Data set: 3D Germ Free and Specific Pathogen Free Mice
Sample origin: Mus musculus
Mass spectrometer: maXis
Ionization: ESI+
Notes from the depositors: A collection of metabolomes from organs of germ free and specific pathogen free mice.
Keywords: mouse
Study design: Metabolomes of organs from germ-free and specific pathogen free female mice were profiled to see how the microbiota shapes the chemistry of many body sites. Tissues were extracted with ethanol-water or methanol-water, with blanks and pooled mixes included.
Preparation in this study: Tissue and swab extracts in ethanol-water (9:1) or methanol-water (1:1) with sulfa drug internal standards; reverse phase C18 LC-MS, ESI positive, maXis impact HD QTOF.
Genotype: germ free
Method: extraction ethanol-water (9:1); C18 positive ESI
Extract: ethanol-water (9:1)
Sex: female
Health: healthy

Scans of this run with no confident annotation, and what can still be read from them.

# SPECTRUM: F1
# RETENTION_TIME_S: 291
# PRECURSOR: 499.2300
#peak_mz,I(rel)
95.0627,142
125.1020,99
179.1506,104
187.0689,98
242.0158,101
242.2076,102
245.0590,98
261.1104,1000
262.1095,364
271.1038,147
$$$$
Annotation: Best ion formula, uncertain: C26H36NaO8+. A better scan would help confirm this. (p = 0.75).
Peak assignments: 245.0590 C17H9O2+ | 261.1104 C13H18NaO4+

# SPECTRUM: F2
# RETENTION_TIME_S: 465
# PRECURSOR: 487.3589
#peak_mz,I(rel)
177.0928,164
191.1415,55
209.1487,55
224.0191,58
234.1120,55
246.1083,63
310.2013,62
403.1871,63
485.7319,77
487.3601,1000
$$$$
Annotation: No confident match or formula.

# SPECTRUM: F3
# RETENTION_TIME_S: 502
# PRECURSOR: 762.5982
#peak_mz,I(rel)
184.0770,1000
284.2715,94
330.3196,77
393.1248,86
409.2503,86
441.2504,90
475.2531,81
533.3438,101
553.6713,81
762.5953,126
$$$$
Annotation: Best ion formula, uncertain: C42H85NO8P+.

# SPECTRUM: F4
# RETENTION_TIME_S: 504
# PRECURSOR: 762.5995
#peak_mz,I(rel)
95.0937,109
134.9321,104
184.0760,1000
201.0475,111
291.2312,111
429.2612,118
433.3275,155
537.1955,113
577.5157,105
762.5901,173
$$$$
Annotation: Probably PC 34:0, C42H84NO8P, as [M+H]+. (p = 0.74).
Peak assignments: 184.0760 C12H10NO+ | 291.2312 C19H31O2+ | 429.2612 C19H42O8P+ | 577.5157 C37H69O4+ (loss of C5H16NO4P)

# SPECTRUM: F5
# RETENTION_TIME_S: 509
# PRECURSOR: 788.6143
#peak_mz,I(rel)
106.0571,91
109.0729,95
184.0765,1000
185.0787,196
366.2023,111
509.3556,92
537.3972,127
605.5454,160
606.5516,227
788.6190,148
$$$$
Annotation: Probably PC 36:1, C44H86NO8P, as [M+H]+. (p = 0.74).
Peak assignments: 184.0765 C12H10NO+ | 366.2023 C16H33NO6P+ | 788.6190 precursor

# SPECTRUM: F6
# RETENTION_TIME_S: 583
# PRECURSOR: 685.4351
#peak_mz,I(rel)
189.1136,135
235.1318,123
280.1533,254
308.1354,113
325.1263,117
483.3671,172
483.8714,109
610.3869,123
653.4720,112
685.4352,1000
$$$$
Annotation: The ion is C42H63NaO4P+. This ion alone may not settle the call.

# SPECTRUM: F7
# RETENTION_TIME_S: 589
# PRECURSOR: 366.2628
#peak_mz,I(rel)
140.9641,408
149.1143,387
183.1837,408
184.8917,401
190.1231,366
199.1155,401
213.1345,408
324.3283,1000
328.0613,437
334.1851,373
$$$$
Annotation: The ion is C21H36NO4+. A better scan would help confirm this. Much of the strong signal is not assigned to this ion.

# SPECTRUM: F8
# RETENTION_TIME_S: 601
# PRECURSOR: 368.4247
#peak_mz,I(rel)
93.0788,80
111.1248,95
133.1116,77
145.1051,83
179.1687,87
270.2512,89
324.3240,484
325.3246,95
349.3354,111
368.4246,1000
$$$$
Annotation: Best ion formula, uncertain: C25H54N+. A better scan would help confirm this.

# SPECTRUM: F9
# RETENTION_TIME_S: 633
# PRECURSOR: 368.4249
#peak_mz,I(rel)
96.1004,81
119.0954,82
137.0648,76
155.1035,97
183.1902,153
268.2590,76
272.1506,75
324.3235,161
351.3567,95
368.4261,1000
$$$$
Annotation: Best ion formula, uncertain: C25H54N+.

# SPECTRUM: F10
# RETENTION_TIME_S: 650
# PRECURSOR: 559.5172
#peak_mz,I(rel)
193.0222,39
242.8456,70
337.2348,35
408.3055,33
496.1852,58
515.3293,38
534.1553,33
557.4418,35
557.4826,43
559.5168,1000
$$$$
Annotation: Best ion formula, uncertain: C34H68N2NaO2+. This ion alone may not settle the call.

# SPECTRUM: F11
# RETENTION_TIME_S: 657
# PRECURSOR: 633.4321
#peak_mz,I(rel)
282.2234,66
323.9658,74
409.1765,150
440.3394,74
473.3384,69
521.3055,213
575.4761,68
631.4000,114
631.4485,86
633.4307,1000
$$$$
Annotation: Best ion formula, uncertain: C35H62NaO8+. A better scan would help confirm this.

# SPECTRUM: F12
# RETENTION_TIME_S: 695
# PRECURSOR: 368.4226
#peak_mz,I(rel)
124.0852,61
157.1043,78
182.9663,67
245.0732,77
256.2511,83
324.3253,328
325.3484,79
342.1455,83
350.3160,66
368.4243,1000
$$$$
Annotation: Best ion formula, uncertain: C25H54N+. A better scan would help confirm this.

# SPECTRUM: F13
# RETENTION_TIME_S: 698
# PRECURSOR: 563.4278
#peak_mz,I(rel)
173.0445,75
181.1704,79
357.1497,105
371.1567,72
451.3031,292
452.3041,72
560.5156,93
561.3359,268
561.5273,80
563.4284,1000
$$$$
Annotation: Best ion formula, uncertain: C32H60NaO6+.

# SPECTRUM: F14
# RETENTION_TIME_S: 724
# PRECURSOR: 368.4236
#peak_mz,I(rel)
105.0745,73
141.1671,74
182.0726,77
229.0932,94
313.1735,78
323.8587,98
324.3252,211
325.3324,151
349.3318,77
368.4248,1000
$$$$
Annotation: Best ion formula, uncertain: C25H54N+. A better scan would help confirm this.

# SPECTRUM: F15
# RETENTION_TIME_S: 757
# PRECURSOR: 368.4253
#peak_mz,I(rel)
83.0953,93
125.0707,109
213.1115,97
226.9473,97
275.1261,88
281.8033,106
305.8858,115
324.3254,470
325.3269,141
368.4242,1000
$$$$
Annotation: Best ion formula, uncertain: C25H54N+. A better scan would help confirm this.
